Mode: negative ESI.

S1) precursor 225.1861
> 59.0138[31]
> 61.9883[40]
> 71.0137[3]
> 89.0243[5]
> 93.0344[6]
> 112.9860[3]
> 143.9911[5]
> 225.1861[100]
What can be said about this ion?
Composition C14H25O2-; not identified further. CE 27.5.

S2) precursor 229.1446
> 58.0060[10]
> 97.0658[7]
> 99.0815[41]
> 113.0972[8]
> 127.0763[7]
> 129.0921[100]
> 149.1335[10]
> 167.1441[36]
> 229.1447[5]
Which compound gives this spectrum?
Tentatively the lipid FA 12:1;O2 (C12H22O4, [M-H]-). Estimated probability 0.55. CE 27.5.
Peaks:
97.0658 = C6H9O- (C6H12O3 lost)
99.0815 = C6H11O- (C6H10O3 lost)
113.0972 = C7H13O- (C5H8O3 lost)
127.0763 = C7H11O2- (C5H10O2 lost)
129.0921 = C7H13O2- (C5H8O2 lost)
149.1335 = C11H17- (CH4O4 lost)
167.1441 = C11H19O- (CH2O3 lost)
229.1447 = precursor

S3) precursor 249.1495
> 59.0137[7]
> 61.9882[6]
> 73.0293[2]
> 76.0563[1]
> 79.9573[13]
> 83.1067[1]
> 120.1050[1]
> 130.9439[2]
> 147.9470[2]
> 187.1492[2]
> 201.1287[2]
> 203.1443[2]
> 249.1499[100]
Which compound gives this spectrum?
Composition C15H21O3-; not identified further. CE 27.5.

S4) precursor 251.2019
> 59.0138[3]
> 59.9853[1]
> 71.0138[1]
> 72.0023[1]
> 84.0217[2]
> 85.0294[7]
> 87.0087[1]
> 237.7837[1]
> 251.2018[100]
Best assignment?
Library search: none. Formula candidates: C16H27O2- (score 0.67, explains 67%). The first would be C16H28O2 as [M-H]-. If C16H27O2-: peaks explained: 85.0294 C4H5O2-, 71.0138 C3H3O2-, 59.0138 C2H3O2-. CE 27.5.

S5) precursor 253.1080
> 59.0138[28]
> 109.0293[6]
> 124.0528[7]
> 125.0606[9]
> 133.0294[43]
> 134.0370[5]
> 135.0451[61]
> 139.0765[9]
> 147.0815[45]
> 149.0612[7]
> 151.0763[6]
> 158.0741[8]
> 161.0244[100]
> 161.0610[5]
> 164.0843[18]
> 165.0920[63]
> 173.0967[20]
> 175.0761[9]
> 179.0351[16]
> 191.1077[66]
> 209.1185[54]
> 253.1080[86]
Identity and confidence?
Likely formula C13H18O5 ([M-H]-, ion C13H17O5-). Estimated probability 0.98. CE 27.5.
Peaks:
59.0138 = C2H3O2- (C11H14O3 lost)
109.0293 = C6H5O2- (C7H12O3 lost)
125.0606 = C7H9O2- (C6H8O3 lost)
133.0294 = C8H5O2- (C5H12O3 lost)
135.0451 = C8H7O2- (C5H10O3 lost)
139.0765 = C8H11O2- (C5H6O3 lost)
147.0815 = C10H11O- (C3H6O4 lost)
149.0612 = C9H9O2- (C4H8O3 lost)
151.0763 = C9H11O2- (C4H6O3 lost)
161.0610 = C10H9O2- (C3H8O3 lost)
164.0843 = C10H12O2-•
165.0920 = C10H13O2- (C3H4O3 lost)
173.0967 = C12H13O- (CH4O4 lost)
175.0761 = C11H11O2- (C2H6O3 lost)
179.0351 = C9H7O4- (C4H10O lost)
191.1077 = C12H15O2- (CH2O3 lost)
209.1185 = C12H17O3- (CO2 lost)
253.1080 = precursor

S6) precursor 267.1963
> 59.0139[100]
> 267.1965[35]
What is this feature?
Likely formula C16H28O3 ([M-H]-, ion C16H27O3-). Estimated probability 0.89. CE 27.5.
Peaks:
59.0139 = C2H3O2-
267.1965 = precursor

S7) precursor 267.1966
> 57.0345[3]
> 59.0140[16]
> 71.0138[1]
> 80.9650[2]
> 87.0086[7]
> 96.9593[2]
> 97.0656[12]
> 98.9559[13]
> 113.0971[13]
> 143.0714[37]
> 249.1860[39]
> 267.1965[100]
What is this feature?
Tentatively the lipid FA 16:2;O (C16H28O3, [M-H]-). Estimated probability 0.68. CE 27.5.
Peaks:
57.0345 = C3H5O-
59.0140 = C2H3O2-
87.0086 = C3H3O3- (C13H24 lost)
97.0656 = C6H9O- (C10H18O2 lost)
113.0971 = C7H13O- (C9H14O2 lost)
143.0714 = C7H11O3- (C9H16 lost)
249.1860 = C16H25O2- (H2O lost)
267.1965 = precursor

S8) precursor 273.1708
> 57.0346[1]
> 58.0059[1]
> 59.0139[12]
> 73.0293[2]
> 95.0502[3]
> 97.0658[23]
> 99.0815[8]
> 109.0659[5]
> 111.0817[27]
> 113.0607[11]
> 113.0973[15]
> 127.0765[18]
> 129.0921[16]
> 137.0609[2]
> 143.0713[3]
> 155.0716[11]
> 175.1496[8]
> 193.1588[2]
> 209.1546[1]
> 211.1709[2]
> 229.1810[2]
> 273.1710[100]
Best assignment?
Tentatively the lipid FA 14:1;O3 (C14H26O5, [M-H]-). Estimated probability 0.55. CE 27.5.
Peaks:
57.0346 = C3H5O-
59.0139 = C2H3O2-
73.0293 = C3H5O2-
95.0502 = C6H7O- (C8H18O4 lost)
97.0658 = C6H9O- (C8H16O4 lost)
99.0815 = C6H11O- (C8H14O4 lost)
109.0659 = C7H9O- (C7H16O4 lost)
111.0817 = C7H11O- (C7H14O4 lost)
113.0607 = C6H9O2- (C8H16O3 lost)
113.0973 = C7H13O- (C7H12O4 lost)
127.0765 = C7H11O2- (C7H14O3 lost)
129.0921 = C7H13O2- (C7H12O3 lost)
137.0609 = C8H9O2- (C6H16O3 lost)
143.0713 = C7H11O3- (C7H14O2 lost)
155.0716 = C8H11O3- (C6H14O2 lost)
175.1496 = C13H19- (CH6O5 lost)
193.1588 = C13H21O- (CH4O4 lost)
209.1546 = C13H21O2- (CH2O2 + H2O lost)
211.1709 = C13H23O2- (CH2O3 lost)
229.1810 = C13H25O3- (CO2 lost)
273.1710 = precursor

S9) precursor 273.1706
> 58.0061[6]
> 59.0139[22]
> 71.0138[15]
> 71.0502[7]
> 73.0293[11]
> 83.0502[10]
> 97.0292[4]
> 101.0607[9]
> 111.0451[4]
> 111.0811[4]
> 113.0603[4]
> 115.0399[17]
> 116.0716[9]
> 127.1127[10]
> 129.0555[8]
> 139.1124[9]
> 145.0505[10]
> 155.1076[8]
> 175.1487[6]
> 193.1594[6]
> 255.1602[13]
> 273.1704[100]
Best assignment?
Tentatively the lipid FA 14:1;O3 (C14H26O5, [M-H]-). Estimated probability 0.51. CE 27.5.
Peaks:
59.0139 = C2H3O2-
71.0138 = C3H3O2-
71.0502 = C4H7O-
73.0293 = C3H5O2-
83.0502 = C5H7O- (C9H18O4 lost)
97.0292 = C5H5O2- (C9H20O3 lost)
101.0607 = C5H9O2- (C9H16O3 lost)
111.0451 = C6H7O2- (C8H18O3 lost)
111.0811 = C7H11O- (C7H14O4 lost)
113.0603 = C6H9O2- (C8H16O3 lost)
115.0399 = C5H7O3- (C9H18O2 lost)
127.1127 = C8H15O- (C6H10O4 lost)
129.0555 = C6H9O3- (C8H16O2 lost)
139.1124 = C9H15O- (C5H10O4 lost)
145.0505 = C6H9O4- (C8H16O lost)
155.1076 = C9H15O2- (C5H10O3 lost)
175.1487 = C13H19- (CH6O5 lost)
193.1594 = C13H21O- (CH4O4 lost)
255.1602 = C14H23O4- (H2O lost)
273.1704 = precursor

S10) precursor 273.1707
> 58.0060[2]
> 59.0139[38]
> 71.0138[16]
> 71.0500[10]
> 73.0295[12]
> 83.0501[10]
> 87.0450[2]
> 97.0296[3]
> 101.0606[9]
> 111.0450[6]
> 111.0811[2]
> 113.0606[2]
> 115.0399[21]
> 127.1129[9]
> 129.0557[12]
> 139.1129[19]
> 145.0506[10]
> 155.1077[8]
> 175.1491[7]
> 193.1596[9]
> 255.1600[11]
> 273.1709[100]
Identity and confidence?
Tentatively the lipid FA 14:1;O3 (C14H26O5, [M-H]-). Estimated probability 0.51. CE 27.5.
Peaks:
59.0139 = C2H3O2-
71.0138 = C3H3O2-
71.0500 = C4H7O-
73.0295 = C3H5O2-
83.0501 = C5H7O- (C9H18O4 lost)
87.0450 = C4H7O2- (C10H18O3 lost)
97.0296 = C5H5O2- (C9H20O3 lost)
101.0606 = C5H9O2- (C9H16O3 lost)
111.0450 = C6H7O2- (C8H18O3 lost)
111.0811 = C7H11O- (C7H14O4 lost)
113.0606 = C6H9O2- (C8H16O3 lost)
115.0399 = C5H7O3- (C9H18O2 lost)
127.1129 = C8H15O- (C6H10O4 lost)
129.0557 = C6H9O3- (C8H16O2 lost)
139.1129 = C9H15O- (C5H10O4 lost)
145.0506 = C6H9O4- (C8H16O lost)
155.1077 = C9H15O2- (C5H10O3 lost)
175.1491 = C13H19- (CH6O5 lost)
193.1596 = C13H21O- (CH4O4 lost)
255.1600 = C14H23O4- (H2O lost)
273.1709 = precursor

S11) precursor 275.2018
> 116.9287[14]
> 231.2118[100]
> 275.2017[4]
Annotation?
Tentatively the lipid FA 18:4 (C18H28O2, [M-H]-). Estimated probability 0.52. CE 27.5.
Peaks:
231.2118 = C17H27- (CO2 lost)
275.2017 = precursor

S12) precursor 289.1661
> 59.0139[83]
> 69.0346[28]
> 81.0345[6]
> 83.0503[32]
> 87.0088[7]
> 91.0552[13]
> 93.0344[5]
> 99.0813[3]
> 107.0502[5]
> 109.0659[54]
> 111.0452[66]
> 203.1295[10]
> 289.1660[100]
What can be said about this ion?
Ion formula probably C14H25O6-. Estimated probability 0.51. CE 27.5.
Peaks:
59.0139 = C2H3O2-
69.0346 = C4H5O-
81.0345 = C5H5O-
83.0503 = C5H7O-
87.0088 = C3H3O3-
91.0552 = C7H7- (C7H18O6 lost)
93.0344 = C6H5O- (C8H20O5 lost)
107.0502 = C7H7O- (C7H18O5 lost)
109.0659 = C7H9O- (C7H16O5 lost)
111.0452 = C6H7O2- (C8H18O4 lost)
203.1295 = C10H19O4- (C4H6O2 lost)
289.1660 = precursor

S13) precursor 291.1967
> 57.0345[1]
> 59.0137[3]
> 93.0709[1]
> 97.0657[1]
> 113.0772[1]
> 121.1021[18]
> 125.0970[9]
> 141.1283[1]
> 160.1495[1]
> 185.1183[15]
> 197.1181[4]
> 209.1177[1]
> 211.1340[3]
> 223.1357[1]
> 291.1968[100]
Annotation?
Likely the lipid FA 18:4;O (C18H28O3, [M-H]-). Estimated probability 0.81. CE 27.5.
Peaks:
57.0345 = C3H5O-
59.0137 = C2H3O2-
97.0657 = C6H9O- (C12H18O2 lost)
121.1021 = C9H13- (C9H14O3 lost)
125.0970 = C8H13O- (C10H14O2 lost)
141.1283 = C9H17O- (C9H10O2 lost)
185.1183 = C10H17O3- (C8H10 lost)
197.1181 = C11H17O3- (C7H10 lost)
209.1177 = C12H17O3- (C6H10 lost)
211.1340 = C12H19O3- (C6H8 lost)
291.1968 = precursor

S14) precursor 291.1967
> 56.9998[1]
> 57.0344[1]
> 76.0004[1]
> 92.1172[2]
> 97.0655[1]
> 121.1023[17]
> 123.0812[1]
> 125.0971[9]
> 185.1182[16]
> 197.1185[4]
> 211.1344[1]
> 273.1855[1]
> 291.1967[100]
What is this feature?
Likely the lipid FA 18:4;O (C18H28O3, [M-H]-). Estimated probability 0.81. CE 27.5.
Peaks:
57.0344 = C3H5O-
97.0655 = C6H9O- (C12H18O2 lost)
121.1023 = C9H13- (C9H14O3 lost)
123.0812 = C8H11O- (C10H16O2 lost)
125.0971 = C8H13O- (C10H14O2 lost)
185.1182 = C10H17O3- (C8H10 lost)
197.1185 = C11H17O3- (C7H10 lost)
211.1344 = C12H19O3- (C6H8 lost)
273.1855 = C18H25O2- (H2O lost)
291.1967 = precursor

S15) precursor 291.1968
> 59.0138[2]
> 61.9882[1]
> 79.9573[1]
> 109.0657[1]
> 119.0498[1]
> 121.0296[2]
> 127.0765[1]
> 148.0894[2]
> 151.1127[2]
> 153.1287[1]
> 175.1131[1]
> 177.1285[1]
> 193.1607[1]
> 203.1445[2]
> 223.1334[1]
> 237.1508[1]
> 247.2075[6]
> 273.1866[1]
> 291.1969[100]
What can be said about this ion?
Composition C18H27O3-; not identified further. Estimated probability 1.00. CE 27.5.
Peaks:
59.0138 = C2H3O2-
109.0657 = C7H9O- (C11H18O2 lost)
119.0498 = C8H7O- (C10H20O2 lost)
121.0296 = C7H5O2- (C11H22O lost)
127.0765 = C7H11O2- (C11H16O lost)
148.0894 = C10H12O-•
151.1127 = C10H15O- (C8H12O2 lost)
153.1287 = C10H17O- (C8H10O2 lost)
175.1131 = C12H15O- (C6H12O2 lost)
177.1285 = C12H17O- (C6H10O2 lost)
203.1445 = C14H19O- (C4H8O2 lost)
223.1334 = C13H19O3- (C5H8 lost)
291.1969 = precursor

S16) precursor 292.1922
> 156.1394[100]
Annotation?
[M-H]- of C17H27NO3, probably Nonivamide, CCCCCCCCC(=O)NCc1ccc(O)c(OC)c1. Likely class: Phenols. Estimated probability 0.73. CE 27.5.
Chance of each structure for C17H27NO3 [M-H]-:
Nonivamide, CCCCCCCCC(=O)NCc1ccc(O)c(OC)c1: 73%
Nordihydrocapsaicin, COc1cc(CNC(=O)CCCCCC(C)C)ccc1O: 16%
none of these: 11%
Peaks:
156.1394 = C9H18NO- from *NC(=O)CCCCCCCC

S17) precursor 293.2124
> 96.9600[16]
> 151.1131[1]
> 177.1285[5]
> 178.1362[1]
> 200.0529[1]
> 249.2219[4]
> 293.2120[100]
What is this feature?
Ion formula probably C18H29O3-. CE 27.5.

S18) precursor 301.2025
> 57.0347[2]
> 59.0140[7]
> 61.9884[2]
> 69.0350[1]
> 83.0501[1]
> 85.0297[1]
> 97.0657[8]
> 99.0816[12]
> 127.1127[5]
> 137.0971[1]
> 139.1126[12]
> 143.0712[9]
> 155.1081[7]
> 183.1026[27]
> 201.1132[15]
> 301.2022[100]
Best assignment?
Tentatively the lipid FA 16:1;O3 (C16H30O5, [M-H]-). Estimated probability 0.58. CE 27.5.
Peaks:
57.0347 = C3H5O-
59.0140 = C2H3O2-
85.0297 = C4H5O2-
97.0657 = C6H9O-
99.0816 = C6H11O-
127.1127 = C8H15O- (C8H14O4 lost)
137.0971 = C9H13O- (C7H16O4 lost)
139.1126 = C9H15O- (C7H14O4 lost)
143.0712 = C7H11O3- (C9H18O2 lost)
155.1081 = C9H15O2- (C7H14O3 lost)
183.1026 = C10H15O3- (C6H14O2 lost)
201.1132 = C10H17O4- (C6H12O lost)
301.2022 = precursor

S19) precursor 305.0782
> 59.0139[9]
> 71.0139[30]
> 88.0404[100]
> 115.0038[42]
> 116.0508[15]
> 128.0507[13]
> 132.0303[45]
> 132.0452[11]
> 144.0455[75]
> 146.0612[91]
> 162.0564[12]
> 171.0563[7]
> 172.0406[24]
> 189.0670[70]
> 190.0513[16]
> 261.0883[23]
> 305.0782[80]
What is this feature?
[M-H]- of C14H14N2O6, probably 2-oxindole-3-acetyl-aspartic acid, O=C(O)CC(NC(=O)CC1C(=O)Nc2ccccc21)C(=O)O. Likely class: Carboxylic acids and derivatives. Estimated probability 0.74. CE 27.5.
Chance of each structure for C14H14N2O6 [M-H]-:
2-oxindole-3-acetyl-aspartic acid, O=C(O)CC(NC(=O)CC1C(=O)Nc2ccccc21)C(=O)O: 74%
none of these: 26%
Peaks:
59.0139 = C2H3O2- acetate or sugar cross-ring ion
71.0139 = C3H3O2-
88.0404 = C3H6NO2-
115.0038 = C4H3O4- from *C(CC(=O)O)C(=O)O
116.0508 = C8H6N- (C6H7NO6 lost)
128.0507 = C9H6N- (C5H7NO6 lost)
132.0303 = C4H6NO4- from *NC(CC(=O)O)C(=O)O
132.0452 = C8H6NO- from *C1C(=O)Nc2ccccc21
144.0455 = C9H6NO- from *CC1C(=O)Nc2ccccc21
146.0612 = C9H8NO- from *CC1C(=O)Nc2ccccc21
162.0564 = C9H8NO2- (C5H5NO4 lost)
171.0563 = C10H7N2O- (C4H6O5 lost)
172.0406 = C10H6NO2- from *C(=O)CC1C(=O)Nc2ccccc21
189.0670 = C10H9N2O2- from *NC(=O)CC1C(=O)Nc2ccccc21
190.0513 = C10H8NO3- (C4H5NO3 lost)
261.0883 = C13H13N2O4- (CO2 lost)
305.0782 = precursor

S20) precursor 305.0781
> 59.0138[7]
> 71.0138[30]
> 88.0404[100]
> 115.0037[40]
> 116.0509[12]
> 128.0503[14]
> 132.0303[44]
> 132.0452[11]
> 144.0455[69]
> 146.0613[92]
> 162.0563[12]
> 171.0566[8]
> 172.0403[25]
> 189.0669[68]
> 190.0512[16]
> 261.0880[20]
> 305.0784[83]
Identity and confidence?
[M-H]- of C14H14N2O6, probably 2-oxindole-3-acetyl-aspartic acid, O=C(O)CC(NC(=O)CC1C(=O)Nc2ccccc21)C(=O)O. Likely class: Carboxylic acids and derivatives. Estimated probability 0.74. CE 27.5.
Chance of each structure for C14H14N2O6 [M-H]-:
2-oxindole-3-acetyl-aspartic acid, O=C(O)CC(NC(=O)CC1C(=O)Nc2ccccc21)C(=O)O: 74%
none of these: 26%
Peaks:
59.0138 = C2H3O2- acetate or sugar cross-ring ion
71.0138 = C3H3O2-
88.0404 = C3H6NO2-
115.0037 = C4H3O4- from *C(CC(=O)O)C(=O)O
116.0509 = C8H6N- (C6H7NO6 lost)
128.0503 = C9H6N- (C5H7NO6 lost)
132.0303 = C4H6NO4- from *NC(CC(=O)O)C(=O)O
132.0452 = C8H6NO- from *C1C(=O)Nc2ccccc21
144.0455 = C9H6NO- from *CC1C(=O)Nc2ccccc21
146.0613 = C9H8NO- from *CC1C(=O)Nc2ccccc21
162.0563 = C9H8NO2- (C5H5NO4 lost)
171.0566 = C10H7N2O- (C4H6O5 lost)
172.0403 = C10H6NO2- from *C(=O)CC1C(=O)Nc2ccccc21
189.0669 = C10H9N2O2- from *NC(=O)CC1C(=O)Nc2ccccc21
190.0512 = C10H8NO3- (C4H5NO3 lost)
261.0880 = C13H13N2O4- (CO2 lost)
305.0784 = precursor

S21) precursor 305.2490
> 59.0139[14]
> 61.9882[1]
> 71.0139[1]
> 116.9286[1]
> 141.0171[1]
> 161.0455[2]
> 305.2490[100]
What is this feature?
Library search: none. Formula candidates: C20H33O2- (score 0.51, explains 50%). If C20H33O2-: assigned ions: 71.0139 C3H3O2-, 59.0139 C2H3O2-. CE 27.5.

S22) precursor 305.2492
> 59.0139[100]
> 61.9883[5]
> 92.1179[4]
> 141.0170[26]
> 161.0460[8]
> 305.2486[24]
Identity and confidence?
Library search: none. Formula candidates: C20H33O2- (score 0.29, explains 37%). Fragments with one fitting formula: 59.0139 C2H3O2-. CE 27.5.

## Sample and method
Study organism: Zea mays
Acquired on: Q Exactive
Project: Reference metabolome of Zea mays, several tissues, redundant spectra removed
